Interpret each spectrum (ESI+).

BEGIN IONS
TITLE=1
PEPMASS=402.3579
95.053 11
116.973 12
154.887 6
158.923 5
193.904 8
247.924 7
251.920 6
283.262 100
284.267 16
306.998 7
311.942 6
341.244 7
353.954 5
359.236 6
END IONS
Best ion formula, uncertain: C23H48NO4+. RT = 383 s.
Fragment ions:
283.262: C18H35O2+

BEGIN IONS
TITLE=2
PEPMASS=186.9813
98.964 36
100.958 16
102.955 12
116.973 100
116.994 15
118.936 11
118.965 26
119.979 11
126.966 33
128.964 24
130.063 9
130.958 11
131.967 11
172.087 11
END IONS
Reads as inorganic or metal-containing ion. RT = 629 s

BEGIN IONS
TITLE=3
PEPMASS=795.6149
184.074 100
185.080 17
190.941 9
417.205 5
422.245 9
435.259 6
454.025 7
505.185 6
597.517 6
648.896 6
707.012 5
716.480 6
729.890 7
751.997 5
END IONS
Tentatively the lipid PC O-38:5 (C46H84NO7P, [M+H]+). The selected precursor is its M+1 isotope peak. RT = 409 s

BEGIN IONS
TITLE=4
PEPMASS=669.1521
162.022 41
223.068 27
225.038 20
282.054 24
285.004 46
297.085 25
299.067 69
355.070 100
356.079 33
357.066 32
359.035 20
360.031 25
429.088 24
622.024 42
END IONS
Reads as siloxane background ion. This scan alone may not settle the call. RT = 562 s

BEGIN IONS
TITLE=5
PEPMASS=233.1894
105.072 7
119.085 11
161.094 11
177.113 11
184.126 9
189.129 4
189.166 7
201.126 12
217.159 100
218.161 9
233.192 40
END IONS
Best ion formula, uncertain: C16H25O+. This scan alone may not settle the call. RT = 397 s.
Chance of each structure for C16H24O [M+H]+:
1-(2,6,6-Trimethyl-2-cyclohexen-1-yl)-1,6-heptadien-3-one, C=CCCC(=O)C=CC1C(C)=CCCC1(C)C 0.24
something else 0.76
Fragment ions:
233.192: precursor
217.159: C15H21O+ loss of CH4
119.085: C9H11+

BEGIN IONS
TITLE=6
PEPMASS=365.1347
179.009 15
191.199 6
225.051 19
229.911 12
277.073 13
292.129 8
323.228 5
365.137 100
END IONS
Best ion formula, uncertain: C20H22NaO5+. Another ion of the same compound would help confirm this. RT = 376 s

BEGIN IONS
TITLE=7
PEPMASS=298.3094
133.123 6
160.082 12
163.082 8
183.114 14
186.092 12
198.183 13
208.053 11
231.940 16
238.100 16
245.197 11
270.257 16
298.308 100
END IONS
Best ion formula, uncertain: C19H40NO+. Some main peaks are unassigned, so the spectrum may be mixed. RT = 481 s

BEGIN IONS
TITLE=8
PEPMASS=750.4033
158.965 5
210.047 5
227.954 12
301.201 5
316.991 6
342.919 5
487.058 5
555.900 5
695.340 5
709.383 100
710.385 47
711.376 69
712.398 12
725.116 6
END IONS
Formula candidates: C32H65NO16P+, score 0.12. RT = 699 s

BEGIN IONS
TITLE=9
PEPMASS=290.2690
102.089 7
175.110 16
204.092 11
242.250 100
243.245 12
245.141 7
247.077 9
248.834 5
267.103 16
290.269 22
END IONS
C16H36NO3+; most likely C16H35NO3 as [M+H]+. No structure assigned. RT = 299 s.
Fragment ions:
290.269: precursor
242.250: C15H32NO+ loss of CH4O2

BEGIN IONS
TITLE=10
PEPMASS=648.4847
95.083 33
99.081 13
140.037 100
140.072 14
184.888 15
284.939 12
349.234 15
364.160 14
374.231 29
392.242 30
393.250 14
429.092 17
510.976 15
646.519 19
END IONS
Best ion formula, uncertain: C38H66NO7+. Some main peaks are unassigned, so the spectrum may be mixed. RT = 514 s

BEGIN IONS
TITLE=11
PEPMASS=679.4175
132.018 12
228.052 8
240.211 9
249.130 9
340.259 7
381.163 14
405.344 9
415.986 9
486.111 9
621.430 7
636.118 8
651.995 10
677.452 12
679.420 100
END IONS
Composition C39H60NaO8+; not identified further. Another ion of the same compound would help confirm this. RT = 450 s

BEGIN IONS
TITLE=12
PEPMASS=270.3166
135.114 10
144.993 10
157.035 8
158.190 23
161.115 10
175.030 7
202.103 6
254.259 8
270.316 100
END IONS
Best ion formula, uncertain: C18H40N+. RT = 346 s

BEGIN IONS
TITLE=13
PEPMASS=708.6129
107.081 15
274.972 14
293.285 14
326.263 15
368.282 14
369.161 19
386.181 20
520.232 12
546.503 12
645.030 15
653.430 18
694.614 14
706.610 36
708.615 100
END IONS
Best ion formula, uncertain: C43H82NO6+. RT = 458 s

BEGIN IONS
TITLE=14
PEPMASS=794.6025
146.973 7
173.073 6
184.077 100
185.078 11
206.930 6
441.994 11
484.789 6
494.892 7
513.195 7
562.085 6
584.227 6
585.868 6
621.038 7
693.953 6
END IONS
C46H85NO7P+; most likely C46H84NO7P as [M+H]+. No structure assigned. Class: Glycerophospholipids. RT = 408 s.
Fragment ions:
184.077: C12H10NO+

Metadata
Source: Oculina patagonica
MS platform: maXis
Sample: setting: 20 °C; material: coral tissue; treatment: V. coralliilyticus alone in membrane; method: C18 reversed phase, ESI positive, maXis Q-TOF
Study: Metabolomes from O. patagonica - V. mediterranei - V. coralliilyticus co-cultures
Keywords: Coral, vibrio, Coral bleaching
